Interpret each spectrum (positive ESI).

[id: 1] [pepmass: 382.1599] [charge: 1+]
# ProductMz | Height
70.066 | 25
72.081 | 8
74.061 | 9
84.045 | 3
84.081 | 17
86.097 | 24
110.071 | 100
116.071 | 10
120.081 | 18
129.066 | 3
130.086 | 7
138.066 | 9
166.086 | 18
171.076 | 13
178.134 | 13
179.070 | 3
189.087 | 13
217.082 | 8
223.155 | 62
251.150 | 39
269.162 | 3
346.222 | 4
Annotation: Best ion formula, uncertain: C17H24N3O7+. This spectrum alone may not be enough to confirm it. (p = 0.69). Retention time: 7.1 min.
Peak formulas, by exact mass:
  70.066 = C4H8N+
  72.081 = C4H10N+
  74.061 = C3H8NO+
  84.081 = C5H10N+
  86.097 = C5H12N+
  110.071 = C5H8N3+
  116.071 = C5H10NO2+
  120.081 = C8H10N+
  130.086 = C6H12NO2+
  138.066 = C6H8N3O+
  166.086 = C9H12NO2+
  171.076 = C7H11N2O3+
  178.134 = C10H16N3+
  189.087 = C7H13N2O4+
  217.082 = C8H13N2O5+
Chance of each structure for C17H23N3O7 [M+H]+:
  Asp-Thr-Phe, CC(O)C(NC(=O)C(N)CC(=O)O)C(=O)NC(Cc1ccccc1)C(=O)O: 5%
  Ser-Glu-Phe, NC(CO)C(=O)NC(CCC(=O)O)C(=O)NC(Cc1ccccc1)C(=O)O: 4%
  Glu-Ser-Phe, NC(CCC(=O)O)C(=O)NC(CO)C(=O)NC(Cc1ccccc1)C(=O)O: 3%
  something else: 88%

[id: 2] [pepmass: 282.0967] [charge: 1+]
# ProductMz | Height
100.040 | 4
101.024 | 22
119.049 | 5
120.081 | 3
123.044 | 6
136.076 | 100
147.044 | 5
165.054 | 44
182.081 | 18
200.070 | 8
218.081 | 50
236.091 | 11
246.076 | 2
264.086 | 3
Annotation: Likely O=C(O)CCC(=O)NC(Cc1ccc(O)cc1)C(=O)O (C13H15NO6, [M+H]+). (p = 0.74). Retention time: 7.1 min.
Peak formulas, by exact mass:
  100.040 = C4H6NO2+
  101.024 = C4H5O3+
  119.049 = C8H7O+
  123.044 = C7H7O2+
  136.076 = C8H10NO+ tyrosine immonium
  147.044 = C9H7O2+
  165.054 = C9H9O3+
  182.081 = C9H12NO3+
  200.070 = C12H10NO2+ (CH6O4 lost)
  218.081 = C12H12NO3+ (CH2O2 + H2O lost)
  236.091 = C12H14NO4+ (CH2O2 lost)
Chance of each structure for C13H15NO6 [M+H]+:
  O=C(O)CCC(=O)NC(Cc1ccc(O)cc1)C(=O)O: 74%
  something else: 26%

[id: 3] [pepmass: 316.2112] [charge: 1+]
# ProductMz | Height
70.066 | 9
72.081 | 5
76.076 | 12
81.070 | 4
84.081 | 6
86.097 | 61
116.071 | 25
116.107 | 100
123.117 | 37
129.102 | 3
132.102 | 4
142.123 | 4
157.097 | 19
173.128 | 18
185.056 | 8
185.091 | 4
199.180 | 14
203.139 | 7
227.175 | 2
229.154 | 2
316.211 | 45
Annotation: Best ion formula, uncertain: C16H30NO5+. (p = 0.80). Retention time: 7.1 min.
Peak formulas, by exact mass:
  70.066 = C4H8N+
  72.081 = C4H10N+
  76.076 = C3H10NO+
  81.070 = C6H9+
  84.081 = C5H10N+
  86.097 = C5H12N+
  116.071 = C5H10NO2+
  116.107 = C6H14NO+
  123.117 = C9H15+
  132.102 = C6H14NO2+
  316.211 = C16H30NO5+ precursor
Chance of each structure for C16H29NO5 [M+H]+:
  CCCON1C(C)(C)CC(OC(=O)CCC(=O)O)CC1(C)C: 14%
  CC(C)(C)OC(=O)N(CCCCCC=O)C(=O)OC(C)(C)C: 4%
  something else: 82%

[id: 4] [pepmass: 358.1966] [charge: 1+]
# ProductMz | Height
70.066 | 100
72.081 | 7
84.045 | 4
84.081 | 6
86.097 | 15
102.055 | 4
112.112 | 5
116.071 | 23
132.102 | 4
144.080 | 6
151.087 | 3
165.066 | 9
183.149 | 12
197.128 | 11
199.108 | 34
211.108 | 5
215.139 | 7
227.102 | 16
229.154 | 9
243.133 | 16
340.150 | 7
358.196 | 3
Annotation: Tentatively Ile-Glu-Pro, CCC(C)C(N)C(=O)NC(CCC(=O)O)C(=O)N1CCCC1C(=O)O or a related isomer (C16H27N3O6, [M+H]+). Likely class: Carboxylic acids and derivatives. (p = 0.51). Retention time: 7.1 min.
Peak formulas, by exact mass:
  70.066 = C4H8N+
  72.081 = C4H10N+
  84.045 = C4H6NO+
  84.081 = C5H10N+
  86.097 = C5H12N+
  102.055 = C4H8NO2+
  112.112 = C7H14N+
  116.071 = C5H10NO2+
  144.080 = C10H10N+
  165.066 = C8H9N2O2+
  183.149 = C10H19N2O+
  197.128 = C10H17N2O2+
  199.108 = C9H15N2O3+
  211.108 = C10H15N2O3+
  215.139 = C10H19N2O3+
  227.102 = C10H15N2O4+
  229.154 = C11H21N2O3+
  243.133 = C11H19N2O4+
  358.196 = C16H28N3O6+ precursor
Chance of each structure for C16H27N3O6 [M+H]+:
  Glu-Leu-Pro, CC(C)CC(NC(=O)C(N)CCC(=O)O)C(=O)N1CCCC1C(=O)O: 9%
  Ile-Glu-Pro, CCC(C)C(N)C(=O)NC(CCC(=O)O)C(=O)N1CCCC1C(=O)O: 5%
  Leu-Glu-Pro, CC(C)CC(N)C(=O)NC(CCC(=O)O)C(=O)N1CCCC1C(=O)O: 4%
  Glu-Ile-Pro, CCC(C)C(NC(=O)C(N)CCC(=O)O)C(=O)N1CCCC1C(=O)O: 3%
  something else: 79%

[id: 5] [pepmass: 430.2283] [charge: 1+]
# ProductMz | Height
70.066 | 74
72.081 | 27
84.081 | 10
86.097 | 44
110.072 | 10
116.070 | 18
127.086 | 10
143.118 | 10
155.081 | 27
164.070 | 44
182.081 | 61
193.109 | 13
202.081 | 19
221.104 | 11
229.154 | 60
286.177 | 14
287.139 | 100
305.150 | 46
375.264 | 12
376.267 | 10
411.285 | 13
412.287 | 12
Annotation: Fragments with one fitting formula: 155.081 C7H11N2O2+, 143.118 C7H15N2O+, 127.086 C6H11N2O+, 116.070 C5H10NO2+, 110.072 C5H8N3+, 86.097 C5H12N+, 84.081 C5H10N+. No formula scored well. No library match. Retention time: 7.1 min.

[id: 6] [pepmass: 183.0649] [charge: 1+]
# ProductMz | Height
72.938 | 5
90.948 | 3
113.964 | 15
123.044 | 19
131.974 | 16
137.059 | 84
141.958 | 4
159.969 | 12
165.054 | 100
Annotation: Tentatively 3,5-Dihydroxyphenylpropionoic acid, O=C(O)CCc1cc(O)cc(O)c1 (C9H10O4, [M+H]+). (p = 0.62). Retention time: 7.1 min.
Peak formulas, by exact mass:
  123.044 = C7H7O2+ (C2H4O2 lost)
  137.059 = C8H9O2+ (CH2O2 lost)
  165.054 = C9H9O3+ (H2O lost)
Chance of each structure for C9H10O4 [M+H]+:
  3,5-Dihydroxyphenylpropionoic acid, O=C(O)CCc1cc(O)cc(O)c1: 62%
  something else: 38%

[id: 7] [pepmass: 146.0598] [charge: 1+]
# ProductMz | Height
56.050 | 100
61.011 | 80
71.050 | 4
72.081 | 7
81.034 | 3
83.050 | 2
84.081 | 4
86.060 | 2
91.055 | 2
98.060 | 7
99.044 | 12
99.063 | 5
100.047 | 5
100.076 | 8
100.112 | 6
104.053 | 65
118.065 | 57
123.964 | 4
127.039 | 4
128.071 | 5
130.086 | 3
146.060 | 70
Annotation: Best ion formula, uncertain: C9H8NO+. Retention time: 7.1 min.

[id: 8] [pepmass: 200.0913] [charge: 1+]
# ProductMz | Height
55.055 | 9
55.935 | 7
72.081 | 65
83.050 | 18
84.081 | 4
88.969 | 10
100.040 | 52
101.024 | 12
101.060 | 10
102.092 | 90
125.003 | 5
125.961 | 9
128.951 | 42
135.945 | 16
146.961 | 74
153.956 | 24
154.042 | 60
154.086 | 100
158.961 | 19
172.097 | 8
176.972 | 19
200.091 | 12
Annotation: Tentatively 2-(3-carboxypropanoylamino)-3-methylbutanoic acid, CC(C)C(NC(=O)CCC(=O)O)C(=O)O (C9H15NO5, [M+H-H2O]+). (p = 0.68). Retention time: 7.1 min.
Peak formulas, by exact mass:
  55.055 = C4H7+
  72.081 = C4H10N+
  83.050 = C5H7O+
  84.081 = C5H10N+
  100.040 = C4H6NO2+
  101.024 = C4H5O3+ (C5H9NO lost)
  101.060 = C5H9O2+ (C4H5NO2 lost)
  102.092 = C5H12NO+ (C4H2O3 lost)
  154.086 = C8H12NO2+ (CH2O2 lost)
  172.097 = C8H14NO3+ (CO lost)
  200.091 = C9H14NO4+ precursor
Chance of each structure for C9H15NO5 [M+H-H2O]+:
  2-(3-carboxypropanoylamino)-3-methylbutanoic acid, CC(C)C(NC(=O)CCC(=O)O)C(=O)O: 68%
  something else: 32%

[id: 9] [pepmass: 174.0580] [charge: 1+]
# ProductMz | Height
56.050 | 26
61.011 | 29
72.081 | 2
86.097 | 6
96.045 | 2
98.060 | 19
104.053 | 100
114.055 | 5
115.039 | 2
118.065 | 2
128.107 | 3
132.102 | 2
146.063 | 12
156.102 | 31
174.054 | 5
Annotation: Tentatively N-acetyl-dl-methionine, CSCCC(NC(C)=O)C(=O)O (C7H13NO3S, [M+H-H2O]+). Likely class: Carboxylic acids and derivatives. (p = 0.54). Retention time: 7.2 min.
Peak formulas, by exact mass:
  56.050 = C3H6N+
  61.011 = C2H5S+
  86.097 = C5H12N+ (C2O2S lost)
  98.060 = C5H8NO+ (C2H4OS lost)
  104.053 = C4H10NS+ (C3H2O2 lost)
  114.055 = C5H8NO2+ (C2H4S lost)
  146.063 = C6H12NOS+ (CO lost)
Chance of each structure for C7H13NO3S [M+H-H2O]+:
  N-acetyl-dl-methionine, CSCCC(NC(C)=O)C(=O)O: 54%
  something else: 46%

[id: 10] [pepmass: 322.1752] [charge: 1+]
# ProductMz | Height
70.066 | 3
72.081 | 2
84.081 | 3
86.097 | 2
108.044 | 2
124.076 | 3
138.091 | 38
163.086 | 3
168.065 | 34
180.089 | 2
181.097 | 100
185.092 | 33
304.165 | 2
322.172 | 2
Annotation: Best ion formula, uncertain: C16H24N3O4+. This spectrum alone may not be enough to confirm it. (p = 0.59). Retention time: 7.2 min.
Peak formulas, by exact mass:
  138.091 = C8H12NO+
  168.065 = C8H10NO3+
  181.097 = C9H13N2O2+
  185.092 = C8H13N2O3+
  322.172 = C16H24N3O4+ precursor

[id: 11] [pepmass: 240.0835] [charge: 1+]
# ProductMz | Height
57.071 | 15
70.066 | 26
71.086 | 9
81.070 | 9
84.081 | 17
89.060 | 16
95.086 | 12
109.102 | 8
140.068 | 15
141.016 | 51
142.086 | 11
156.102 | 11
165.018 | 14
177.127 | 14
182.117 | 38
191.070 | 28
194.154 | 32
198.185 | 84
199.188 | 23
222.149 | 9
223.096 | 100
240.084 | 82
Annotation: The ion is C9H15NNaO5+. This ion alone may not settle the call. Retention time: 7.2 min.

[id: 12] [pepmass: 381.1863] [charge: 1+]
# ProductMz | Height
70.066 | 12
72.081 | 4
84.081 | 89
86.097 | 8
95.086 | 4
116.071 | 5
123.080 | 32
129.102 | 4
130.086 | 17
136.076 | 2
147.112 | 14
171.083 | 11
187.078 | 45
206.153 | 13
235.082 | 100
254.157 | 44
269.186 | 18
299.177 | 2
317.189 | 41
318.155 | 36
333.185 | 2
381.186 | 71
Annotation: Candidate ion formulas, none certain: C16H33N2O4S2+, score 0.80. If right, neutral C16H32N2O4S2, [M+H]+. Under C16H33N2O4S2+: fragments: 318.155 C15H28NO2S2+, 317.189 C15H29N2O3S+, 269.186 C14H25N2O3+, 254.157 C14H24NOS+, 235.082 C10H19O2S2+, 206.153 C13H20NO+, 187.078 C9H15O2S+, 171.083 C9H15OS+, 147.112 C6H15N2O2+, 130.086 C6H12NO2+, 123.080 C8H11O+, 116.071 C5H10NO2+, 95.086 C7H11+, 86.097 C5H12N+, 84.081 C5H10N+, 72.081 C4H10N+, 70.066 C4H8N+. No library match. Retention time: 7.2 min.

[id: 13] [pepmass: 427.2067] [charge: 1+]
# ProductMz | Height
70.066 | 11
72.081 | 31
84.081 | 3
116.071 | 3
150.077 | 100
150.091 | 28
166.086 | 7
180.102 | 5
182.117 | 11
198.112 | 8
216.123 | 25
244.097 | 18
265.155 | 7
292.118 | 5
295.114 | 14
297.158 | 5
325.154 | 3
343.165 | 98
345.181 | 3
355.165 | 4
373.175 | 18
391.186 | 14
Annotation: Losses from the precursor: 2 H2O to 391.186, 3 H2O to 373.175. Fragments with one fitting formula: 150.091 C9H12NO+, 150.077 C6H8N5+. No formula scored well. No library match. Retention time: 7.2 min.

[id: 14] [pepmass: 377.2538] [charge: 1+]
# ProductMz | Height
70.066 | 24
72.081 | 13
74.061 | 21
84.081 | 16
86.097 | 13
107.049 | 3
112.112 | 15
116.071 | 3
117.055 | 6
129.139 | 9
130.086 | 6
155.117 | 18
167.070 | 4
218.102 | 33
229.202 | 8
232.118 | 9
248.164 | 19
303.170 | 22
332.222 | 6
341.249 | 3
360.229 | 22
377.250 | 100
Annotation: Losses from the precursor: NH3 to 360.229. Fragments with one fitting formula: 155.117 C8H15N2O+, 130.086 C6H12NO2+, 129.139 C7H17N2+, 117.055 C5H9O3+, 116.071 C5H10NO2+, 112.112 C7H14N+, 107.049 C7H7O+, 72.081 C4H10N+. No formula scored well. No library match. Retention time: 7.2 min.

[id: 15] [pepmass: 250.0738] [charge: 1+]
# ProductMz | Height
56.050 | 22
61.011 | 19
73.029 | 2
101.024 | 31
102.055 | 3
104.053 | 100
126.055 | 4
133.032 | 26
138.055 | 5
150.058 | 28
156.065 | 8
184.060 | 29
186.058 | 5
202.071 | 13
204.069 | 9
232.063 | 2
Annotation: Likely N-succinyl methionine, CSCCC(NC(=O)CCC(=O)O)C(=O)O (C9H15NO5S, [M+H]+). (p = 0.76). Retention time: 7.2 min.
Peak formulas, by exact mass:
  56.050 = C3H6N+
  61.011 = C2H5S+
  101.024 = C4H5O3+
  104.053 = C4H10NS+
  133.032 = C5H9O2S+
  138.055 = C7H8NO2+
  150.058 = C5H12NO2S+
  156.065 = C7H10NO3+ (C2H6O2S lost)
  184.060 = C8H10NO4+ (CH6OS lost)
  186.058 = C8H12NO2S+ (CH2O2 + H2O lost)
  202.071 = C8H12NO5+ (CH4S lost)
  204.069 = C8H14NO3S+ (CH2O2 lost)
Chance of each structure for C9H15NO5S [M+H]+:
  N-succinyl methionine, CSCCC(NC(=O)CCC(=O)O)C(=O)O: 76%
  something else: 24%

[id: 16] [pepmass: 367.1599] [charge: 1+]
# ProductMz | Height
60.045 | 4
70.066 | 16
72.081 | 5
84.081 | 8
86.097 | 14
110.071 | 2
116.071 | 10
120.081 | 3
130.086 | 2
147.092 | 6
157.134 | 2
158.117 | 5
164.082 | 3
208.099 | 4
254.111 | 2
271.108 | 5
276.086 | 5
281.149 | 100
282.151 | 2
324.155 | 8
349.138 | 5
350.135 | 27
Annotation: Losses from the precursor: NH3 to 350.135. Candidate ion formulas, none certain: C16H23N4O6+, score 0.54. If right, neutral C16H22N4O6, [M+H]+. Under C16H23N4O6+: fragment formulas: 350.135 C16H20N3O6+, 324.155 C15H22N3O5+, 281.149 C14H21N2O4+, 276.086 C14H14NO5+, 271.108 C15H15N2O3+, 158.117 C8H16NO2+, 147.092 C9H11N2+, 116.071 C5H10NO2+, 86.097 C5H12N+, 84.081 C5H10N+, 72.081 C4H10N+, 70.066 C4H8N+, 60.045 C2H6NO+. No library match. Retention time: 7.2 min.

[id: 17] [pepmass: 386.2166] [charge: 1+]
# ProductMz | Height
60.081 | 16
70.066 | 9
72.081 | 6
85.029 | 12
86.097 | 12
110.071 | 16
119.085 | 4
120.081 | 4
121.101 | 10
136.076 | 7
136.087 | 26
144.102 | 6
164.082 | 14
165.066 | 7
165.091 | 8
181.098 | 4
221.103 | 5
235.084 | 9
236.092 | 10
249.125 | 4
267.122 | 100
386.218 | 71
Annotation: Best ion formula, uncertain: C19H32NO7+. (p = 0.57). Retention time: 7.2 min.
Peak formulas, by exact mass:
  60.081 = C3H10N+
  70.066 = C4H8N+
  72.081 = C4H10N+
  85.029 = C4H5O2+
  86.097 = C5H12N+
  119.085 = C9H11+
  120.081 = C8H10N+
  121.101 = C9H13+
  136.076 = C8H10NO+
  144.102 = C7H14NO2+
  165.091 = C10H13O2+
  267.122 = C14H19O5+
  386.218 = C19H32NO7+ precursor

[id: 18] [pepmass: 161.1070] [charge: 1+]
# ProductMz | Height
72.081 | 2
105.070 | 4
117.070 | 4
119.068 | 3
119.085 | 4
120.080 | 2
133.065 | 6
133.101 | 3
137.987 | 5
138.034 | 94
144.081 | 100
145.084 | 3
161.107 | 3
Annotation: Likely formula C10H12N2 ([M+H]+, ion C10H13N2+). (p = 0.88). Retention time: 7.2 min.
Peak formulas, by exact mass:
  144.081 = C10H10N+ (NH3 lost)
  161.107 = C10H13N2+ precursor
Chance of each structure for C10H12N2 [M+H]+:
  Tryptamine, NCCc1c[nH]c2ccccc12: 13%
  Anatabine, C1=CCC(c2cccnc2)NC1: 11%
  1-(3H-indol-6-yl)ethanamine, CC(N)c1ccc2c(c1)N=CC2: 7%
  something else: 69%

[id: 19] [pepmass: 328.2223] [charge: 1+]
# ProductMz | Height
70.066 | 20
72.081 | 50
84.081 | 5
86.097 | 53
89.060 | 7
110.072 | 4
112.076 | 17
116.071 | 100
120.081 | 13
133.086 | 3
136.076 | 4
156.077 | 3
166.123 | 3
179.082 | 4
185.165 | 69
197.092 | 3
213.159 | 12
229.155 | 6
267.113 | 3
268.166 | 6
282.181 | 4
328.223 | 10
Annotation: Tentatively Leu-Val-Pro, CC(C)CC(N)C(=O)NC(C(=O)N1CCCC1C(=O)O)C(C)C or a related isomer (C16H29N3O4, [M+H]+). Likely class: Carboxylic acids and derivatives. (p = 0.52). Retention time: 7.2 min.
Peak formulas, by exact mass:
  70.066 = C4H8N+
  72.081 = C4H10N+
  84.081 = C5H10N+
  86.097 = C5H12N+
  112.076 = C6H10NO+
  116.071 = C5H10NO2+
  120.081 = C8H10N+
  185.165 = C10H21N2O+
  213.159 = C11H21N2O2+
  229.155 = C11H21N2O3+ (C5H9NO lost)
  268.166 = C13H22N3O3+ (C3H8O lost)
  328.223 = C16H30N3O4+ precursor
Chance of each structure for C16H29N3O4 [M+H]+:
  Ile-Val-Pro, CCC(C)C(N)C(=O)NC(C(=O)N1CCCC1C(=O)O)C(C)C: 10%
  Val-Ile-Pro, CCC(C)C(NC(=O)C(N)C(C)C)C(=O)N1CCCC1C(=O)O: 8%
  Leu-Val-Pro, CC(C)CC(N)C(=O)NC(C(=O)N1CCCC1C(=O)O)C(C)C: 6%
  Val-Leu-Pro, CC(C)CC(NC(=O)C(N)C(C)C)C(=O)N1CCCC1C(=O)O: 4%
  something else: 72%

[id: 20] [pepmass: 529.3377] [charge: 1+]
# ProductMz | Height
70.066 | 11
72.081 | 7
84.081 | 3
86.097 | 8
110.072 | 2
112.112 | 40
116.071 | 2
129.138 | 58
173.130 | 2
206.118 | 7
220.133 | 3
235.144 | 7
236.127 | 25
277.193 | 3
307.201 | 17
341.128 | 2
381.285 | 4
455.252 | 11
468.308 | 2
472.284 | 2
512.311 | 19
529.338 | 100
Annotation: Losses from the precursor: NH3 to 512.311. Fragments with one fitting formula: 129.138 C7H17N2+, 112.112 C7H14N+, 86.097 C5H12N+. Candidate ion formulas, none certain: C29H45N4O5+, score 0.42. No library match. Retention time: 7.2 min.

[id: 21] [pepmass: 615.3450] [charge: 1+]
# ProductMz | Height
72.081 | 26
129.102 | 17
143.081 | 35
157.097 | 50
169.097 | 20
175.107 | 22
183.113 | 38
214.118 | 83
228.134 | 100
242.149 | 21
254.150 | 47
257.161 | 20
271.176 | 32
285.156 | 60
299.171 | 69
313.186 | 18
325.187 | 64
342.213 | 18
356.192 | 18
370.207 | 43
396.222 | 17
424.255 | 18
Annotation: Fragments with one fitting formula: 169.097 C8H13N2O2+, 157.097 C7H13N2O2+, 143.081 C6H11N2O2+, 129.102 C6H13N2O+. No formula scored well. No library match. Retention time: 7.3 min.

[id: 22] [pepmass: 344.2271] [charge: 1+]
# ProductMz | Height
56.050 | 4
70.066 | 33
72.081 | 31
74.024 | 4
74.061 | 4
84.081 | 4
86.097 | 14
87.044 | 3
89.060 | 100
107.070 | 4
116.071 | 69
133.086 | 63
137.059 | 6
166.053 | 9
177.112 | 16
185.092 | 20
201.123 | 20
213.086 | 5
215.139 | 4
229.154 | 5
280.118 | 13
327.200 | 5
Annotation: Best ion formula, uncertain: C14H34NO8+. (p = 0.82). Retention time: 7.3 min.
Peak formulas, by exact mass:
  89.060 = C4H9O2+
  107.070 = C4H11O3+
  133.086 = C6H13O3+
  137.059 = C8H9O2+
  177.112 = C8H17O4+
  327.200 = C14H31O8+ (NH3 lost)

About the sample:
Sample origin: Mus musculus
Study design: Study of the effect of hyperoside (hyperin) on lipid metabolism in high-fat diet fed mice, using a multi-omics strategy including metabolomics, transcriptomics and gut flora analysis.
Sample: treatment: high-fat diet
Dataset: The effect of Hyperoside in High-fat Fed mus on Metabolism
